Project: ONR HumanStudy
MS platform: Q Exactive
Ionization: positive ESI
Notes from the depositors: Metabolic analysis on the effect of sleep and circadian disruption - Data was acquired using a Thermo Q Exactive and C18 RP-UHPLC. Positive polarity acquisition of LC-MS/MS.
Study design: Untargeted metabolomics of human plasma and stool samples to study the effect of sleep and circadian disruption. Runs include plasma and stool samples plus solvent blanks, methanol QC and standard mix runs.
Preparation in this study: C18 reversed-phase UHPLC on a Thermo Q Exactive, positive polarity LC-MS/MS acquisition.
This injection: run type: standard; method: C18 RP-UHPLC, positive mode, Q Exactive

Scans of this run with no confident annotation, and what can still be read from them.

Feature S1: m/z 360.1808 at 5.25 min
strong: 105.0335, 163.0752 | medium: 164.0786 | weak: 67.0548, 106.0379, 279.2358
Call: Tentatively Di(propylene glycol) dibenzoate, CC(COCC(C)OC(=O)c1ccccc1)OC(=O)c1ccccc1 (C20H22O5, [M+NH4]+). (p = 0.63).
Peaks:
- 105.0335 = C7H5O+
- 163.0752 = C10H11O2+ loss of C10H15NO3
Possible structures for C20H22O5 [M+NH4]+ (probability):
- Di(propylene glycol) dibenzoate, CC(COCC(C)OC(=O)c1ccccc1)OC(=O)c1ccccc1, p=0.63
- 2-(2-benzoyloxypropoxy)propyl benzoate, CC(COC(=O)c1ccccc1)OCC(C)OC(=O)c1ccccc1, p=0.14
- 2-(1-benzoyloxypropan-2-yloxy)propyl benzoate, CC(COC(=O)c1ccccc1)OC(C)COC(=O)c1ccccc1, p=0.06
- 3-(3-benzoyloxypropoxy)propyl benzoate, O=C(OCCCOCCCOC(=O)c1ccccc1)c1ccccc1, p=0.04
- other, p=0.13

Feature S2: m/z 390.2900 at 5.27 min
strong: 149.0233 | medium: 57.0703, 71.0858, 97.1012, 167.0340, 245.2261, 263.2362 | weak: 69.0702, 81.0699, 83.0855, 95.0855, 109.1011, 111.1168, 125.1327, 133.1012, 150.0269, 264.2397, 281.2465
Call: Not annotated.

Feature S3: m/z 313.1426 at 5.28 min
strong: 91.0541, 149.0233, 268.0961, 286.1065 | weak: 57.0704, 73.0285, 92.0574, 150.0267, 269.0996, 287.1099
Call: Likely Benzyl butyl phthalate, CCCCOC(=O)c1ccccc1C(=O)OCc1ccccc1 or a close isomer (C19H20O4, [M+H]+). Likely class: Benzene and substituted derivatives. (p = 0.72).
Peaks:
- 91.0541 = C7H7+
- 149.0233 = C8H5O3+ loss of C11H16O
Possible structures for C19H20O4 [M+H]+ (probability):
- Benzyl butyl phthalate, CCCCOC(=O)c1ccccc1C(=O)OCc1ccccc1, p=0.72
- other, p=0.28

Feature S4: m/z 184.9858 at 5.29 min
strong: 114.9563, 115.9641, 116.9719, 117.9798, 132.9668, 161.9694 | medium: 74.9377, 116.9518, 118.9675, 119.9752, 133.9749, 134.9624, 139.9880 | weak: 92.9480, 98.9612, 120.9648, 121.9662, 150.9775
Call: Reads as inorganic or metal-containing ion. (p = 0.80)

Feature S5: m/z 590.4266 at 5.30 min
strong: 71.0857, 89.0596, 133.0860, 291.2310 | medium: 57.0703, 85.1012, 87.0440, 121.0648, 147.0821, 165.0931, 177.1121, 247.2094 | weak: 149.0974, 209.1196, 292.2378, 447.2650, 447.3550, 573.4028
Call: [M+NH4]+ of C31H56O9; a weak lead is CCCCCCCCCc1ccc(OCCOCCOCCOCCOCCOCCOCCOCCO)cc1 or something close to it. Likely class: Phenol ethers. (p = 0.53).
Peaks:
- 57.0703 = C4H9+
- 71.0857 = C5H11+
- 85.1012 = C6H13+
- 87.0440 = C4H7O2+
- 121.0648 = C8H9O+
- 291.2310 = C19H31O2+
Possible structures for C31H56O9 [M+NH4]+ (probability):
- CCCCCCCCCc1ccc(OCCOCCOCCOCCOCCOCCOCCOCCO)cc1, p=0.42
- CCCCCCC(C)(C)c1ccc(OCCOCCOCCOCCOCCOCCOCCOCCO)cc1, p=0.07
- CCC(C)CCC(CC)c1ccc(OCCOCCOCCOCCOCCOCCOCCOCCO)cc1, p=0.03
- other, p=0.48

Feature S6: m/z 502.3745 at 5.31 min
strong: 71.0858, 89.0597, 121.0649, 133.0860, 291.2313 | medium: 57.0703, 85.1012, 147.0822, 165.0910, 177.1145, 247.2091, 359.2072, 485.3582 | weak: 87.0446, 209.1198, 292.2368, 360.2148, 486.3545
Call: [M+NH4]+ of C27H48O7; a weak lead is CCCCCCCCCc1ccc(OCCOCCOCCOCCOCCOCCO)cc1 or something close to it. Likely class: Benzene and substituted derivatives. (p = 0.51).
Peaks:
- 57.0703 = C4H9+
- 71.0858 = C5H11+
- 85.1012 = C6H13+
- 87.0446 = C4H7O2+
- 121.0649 = C8H9O+
- 165.0910 = C10H13O2+
- 359.2072 = C18H31O7+ loss of C9H21N
Possible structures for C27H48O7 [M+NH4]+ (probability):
- CCCCCCC(C)(C)c1ccc(OCCOCCOCCOCCOCCOCCO)cc1, p=0.21
- CCCCCCCCCc1ccc(OCCOCCOCCOCCOCCOCCO)cc1, p=0.14
- other, p=0.65

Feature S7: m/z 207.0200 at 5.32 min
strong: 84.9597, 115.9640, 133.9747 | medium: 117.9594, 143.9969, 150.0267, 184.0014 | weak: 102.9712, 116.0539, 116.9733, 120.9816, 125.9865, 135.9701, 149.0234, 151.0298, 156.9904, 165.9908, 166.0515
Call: Reads as inorganic or metal-containing ion. (p = 0.80)

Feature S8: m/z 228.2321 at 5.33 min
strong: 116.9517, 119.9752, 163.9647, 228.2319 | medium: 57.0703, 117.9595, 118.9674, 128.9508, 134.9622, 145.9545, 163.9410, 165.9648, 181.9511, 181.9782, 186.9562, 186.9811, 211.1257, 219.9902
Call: The ion is C14H30NO+. This scan alone may not settle the call. Some main peaks are unassigned, so the spectrum may be mixed.

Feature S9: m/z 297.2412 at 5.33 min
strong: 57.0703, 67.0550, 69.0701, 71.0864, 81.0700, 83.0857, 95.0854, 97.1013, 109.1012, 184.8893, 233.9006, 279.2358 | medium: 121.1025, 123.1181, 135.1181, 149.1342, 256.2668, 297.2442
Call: The ion is C18H33O3+. This scan alone may not settle the call. (p = 0.98).
Peaks:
- 57.0703 = C4H9+
- 67.0550 = C5H7+
- 69.0701 = C5H9+
- 71.0864 = C5H11+
- 81.0700 = C6H9+
- 83.0857 = C6H11+
- 95.0854 = C7H11+
- 97.1013 = C7H13+
- 109.1012 = C8H13+ loss of C10H20O3
- 297.2442 = C18H33O3+ precursor

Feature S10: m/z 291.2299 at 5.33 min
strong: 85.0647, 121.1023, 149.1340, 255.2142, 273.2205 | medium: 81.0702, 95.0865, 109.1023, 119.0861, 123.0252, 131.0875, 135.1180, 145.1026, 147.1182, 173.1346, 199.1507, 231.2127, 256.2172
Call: Neutral losses: H2O to 273.2205.

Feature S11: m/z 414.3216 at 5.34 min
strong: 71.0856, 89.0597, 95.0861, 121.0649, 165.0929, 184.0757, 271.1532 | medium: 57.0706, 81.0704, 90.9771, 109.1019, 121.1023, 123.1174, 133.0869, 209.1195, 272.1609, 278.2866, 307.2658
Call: Formula candidates: C23H44NO5+ (74% of fragment height).

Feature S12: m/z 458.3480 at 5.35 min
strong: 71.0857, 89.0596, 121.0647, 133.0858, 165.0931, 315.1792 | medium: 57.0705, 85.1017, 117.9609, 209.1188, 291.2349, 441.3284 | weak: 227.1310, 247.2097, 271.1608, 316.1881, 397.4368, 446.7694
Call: [M+NH4]+ of C25H44O6; a weak lead is CCCCCCCCCc1ccc(OCCOCCOCCOCCOCCO)cc1 or something close to it. Likely class: Benzene and substituted derivatives. (p = 0.51).
Peaks:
- 57.0705 = C4H9+
- 71.0857 = C5H11+
- 85.1017 = C6H13+
- 121.0647 = C8H9O+
- 209.1188 = C15H15N+•
- 315.1792 = C16H27O6+ loss of C9H21N
Possible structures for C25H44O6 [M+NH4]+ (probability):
- CCCCCCC(C)(C)c1ccc(OCCOCCOCCOCCOCCO)cc1, p=0.28
- CCCCCCCCCc1ccc(OCCOCCOCCOCCOCCO)cc1, p=0.14
- other, p=0.58

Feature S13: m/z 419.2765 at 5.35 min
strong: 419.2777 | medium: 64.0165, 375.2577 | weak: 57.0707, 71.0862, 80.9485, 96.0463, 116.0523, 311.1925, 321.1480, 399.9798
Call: Best ion formula, uncertain: C23H40NaO5+. Another ion of the same compound would help confirm this.

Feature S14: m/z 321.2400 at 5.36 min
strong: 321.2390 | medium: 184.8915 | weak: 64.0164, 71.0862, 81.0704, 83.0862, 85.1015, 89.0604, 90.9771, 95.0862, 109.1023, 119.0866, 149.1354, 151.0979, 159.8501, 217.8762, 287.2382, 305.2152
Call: Unassigned.

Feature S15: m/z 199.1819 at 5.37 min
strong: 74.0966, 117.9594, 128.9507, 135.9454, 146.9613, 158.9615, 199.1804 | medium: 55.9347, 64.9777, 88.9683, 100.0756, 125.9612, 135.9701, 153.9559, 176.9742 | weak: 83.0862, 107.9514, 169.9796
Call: Unassigned.
